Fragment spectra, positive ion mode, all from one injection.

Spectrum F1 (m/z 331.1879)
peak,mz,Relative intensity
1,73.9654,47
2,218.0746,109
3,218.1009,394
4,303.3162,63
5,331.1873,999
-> Tentative composition C18H28NaO4+. Another ion of the same compound would help confirm this. RT 4.6 min.

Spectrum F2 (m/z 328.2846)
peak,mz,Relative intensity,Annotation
1,57.0704,119,C4H9+
2,74.0970,999,C4H12N+
3,234.1077,31,
4,303.3299,42,
-> Likely formula C19H37NO3 ([M+H]+, ion C19H38NO3+). Confidence 0.80. RT 4.8 min.

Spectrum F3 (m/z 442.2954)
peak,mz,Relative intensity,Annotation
1,55.0548,44,C4H7+
2,67.0551,36,
3,69.0702,36,
4,74.0971,45,C4H12N+
5,81.0704,48,C6H9+
6,81.9313,40,
7,86.0967,76,C5H12N+
8,95.0856,46,C7H11+
9,120.0810,999,C8H10N+
10,130.0650,105,C9H8N+
11,166.0859,258,C9H12NO2+
12,277.2141,46,
-> Likely formula C27H39NO4 ([M+H]+, ion C27H40NO4+). Confidence 0.86. RT 4.8 min.

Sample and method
Listed for the study as a whole: Botrytis cinerea, Bacillus subtilis
Mass spectrometer: Q Exactive HF
Preparation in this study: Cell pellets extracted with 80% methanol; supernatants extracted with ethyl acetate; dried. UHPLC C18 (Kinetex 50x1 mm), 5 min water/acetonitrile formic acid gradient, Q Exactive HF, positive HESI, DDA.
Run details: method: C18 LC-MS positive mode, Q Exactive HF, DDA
Data set: Botrytis-Bacillus - Interaction
